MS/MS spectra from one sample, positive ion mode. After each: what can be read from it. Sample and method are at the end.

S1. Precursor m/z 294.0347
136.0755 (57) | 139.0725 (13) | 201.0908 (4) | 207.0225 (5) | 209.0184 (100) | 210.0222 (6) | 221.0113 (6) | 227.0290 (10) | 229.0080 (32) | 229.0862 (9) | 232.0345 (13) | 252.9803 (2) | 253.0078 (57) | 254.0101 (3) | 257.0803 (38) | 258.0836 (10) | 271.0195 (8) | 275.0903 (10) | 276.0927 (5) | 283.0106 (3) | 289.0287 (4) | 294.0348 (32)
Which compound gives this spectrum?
Formula candidates: C14H13ClNO2S+ 0.23. Eluted at 102 s.

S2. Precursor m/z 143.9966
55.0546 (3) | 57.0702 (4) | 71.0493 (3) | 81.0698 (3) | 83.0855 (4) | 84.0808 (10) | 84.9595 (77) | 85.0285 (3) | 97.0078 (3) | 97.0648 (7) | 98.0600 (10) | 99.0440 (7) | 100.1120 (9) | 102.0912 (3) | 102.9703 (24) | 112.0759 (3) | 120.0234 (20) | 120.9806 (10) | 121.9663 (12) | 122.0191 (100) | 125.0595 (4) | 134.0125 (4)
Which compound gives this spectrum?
Not annotated. Eluted at 103 s.

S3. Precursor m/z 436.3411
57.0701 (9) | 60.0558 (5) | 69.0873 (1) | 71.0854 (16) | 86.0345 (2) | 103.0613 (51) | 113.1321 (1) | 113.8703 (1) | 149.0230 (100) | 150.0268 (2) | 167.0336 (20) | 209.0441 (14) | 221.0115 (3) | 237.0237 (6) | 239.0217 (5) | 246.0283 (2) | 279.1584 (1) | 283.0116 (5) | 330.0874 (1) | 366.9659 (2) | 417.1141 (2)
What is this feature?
Ion C26H46NO4+, likely [M+NH4]+ of C26H42O4; structure open. Class: Benzene and substituted derivatives. Confidence 0.81. Eluted at 101 s.
Peak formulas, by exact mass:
  57.0701 = C4H9+
  71.0854 = C5H11+
  149.0230 = C8H5O3+
  167.0336 = C8H7O4+
Candidates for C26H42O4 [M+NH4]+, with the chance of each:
  0.13 Dinonyl phthalate, CCCCCCCCCOC(=O)c1ccccc1C(=O)OCCCCCCCCC
  0.04 Di(2,6-dimethyl-4-heptyl) phthalate, CC(C)CC(CC(C)C)OC(=O)c1ccccc1C(=O)OC(CC(C)C)CC(C)C
  0.83 something else

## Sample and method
Source: Alternaria
Acquired on: Q Exactive
Study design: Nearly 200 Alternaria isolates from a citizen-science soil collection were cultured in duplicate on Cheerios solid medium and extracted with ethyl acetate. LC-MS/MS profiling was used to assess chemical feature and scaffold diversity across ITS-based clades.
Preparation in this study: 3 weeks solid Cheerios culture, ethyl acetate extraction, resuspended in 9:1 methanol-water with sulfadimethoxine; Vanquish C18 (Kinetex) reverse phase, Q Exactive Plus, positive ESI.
Extract: ethyl acetate
Method: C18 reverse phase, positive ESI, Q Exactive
Time: 3 weeks
Material: fungal culture extract
Project: Chemical and Genetic Fungal Diversity
Accession: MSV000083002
